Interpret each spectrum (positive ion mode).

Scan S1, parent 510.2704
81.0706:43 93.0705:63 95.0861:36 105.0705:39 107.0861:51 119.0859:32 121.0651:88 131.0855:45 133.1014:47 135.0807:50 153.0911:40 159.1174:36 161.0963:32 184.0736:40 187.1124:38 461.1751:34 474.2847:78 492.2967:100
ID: Low-mass fragments fit 161.0963 C11H13O+, 159.1174 C12H15+, 135.0807 C9H11O+, 133.1014 C10H13+, 121.0651 C8H9O+, 119.0859 C9H11+, 107.0861 C8H11+, 105.0705 C8H9+, 95.0861 C7H11+, 93.0705 C7H9+, 81.0706 C6H9+. Retention 519 s.

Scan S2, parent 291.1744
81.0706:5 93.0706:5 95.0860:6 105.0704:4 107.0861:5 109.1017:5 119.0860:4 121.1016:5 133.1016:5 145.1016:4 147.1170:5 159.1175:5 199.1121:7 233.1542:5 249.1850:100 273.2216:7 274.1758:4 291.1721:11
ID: Best ion formula, uncertain: C21H23O+. Another ion of the same compound would help confirm this. Much of the strong signal is not assigned to this ion. Retention 647 s.

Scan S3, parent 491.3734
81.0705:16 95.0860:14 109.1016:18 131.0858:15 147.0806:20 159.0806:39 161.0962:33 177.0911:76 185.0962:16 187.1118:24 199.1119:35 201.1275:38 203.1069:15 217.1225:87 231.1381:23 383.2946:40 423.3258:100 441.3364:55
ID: The ion is C30H51O5+. Confidence 0.98. Retention 628 s.
Fragment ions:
- m/z 231.1381 C15H19O2+
- m/z 217.1225 C14H17O2+
- m/z 203.1069 C13H15O2+
- m/z 201.1275 C14H17O+
- m/z 199.1119 C14H15O+
- m/z 187.1118 C13H15O+
- m/z 185.0962 C13H13O+
- m/z 177.0911 C11H13O2+
- m/z 161.0962 C11H13O+
- m/z 159.0806 C11H11O+
- m/z 147.0806 C10H11O+
- m/z 131.0858 C10H11+
- m/z 109.1016 C8H13+
- m/z 95.0860 C7H11+
- m/z 81.0705 C6H9+

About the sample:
Source given for the study: environmental samples
Mass spectrometer: Q Exactive
Preparation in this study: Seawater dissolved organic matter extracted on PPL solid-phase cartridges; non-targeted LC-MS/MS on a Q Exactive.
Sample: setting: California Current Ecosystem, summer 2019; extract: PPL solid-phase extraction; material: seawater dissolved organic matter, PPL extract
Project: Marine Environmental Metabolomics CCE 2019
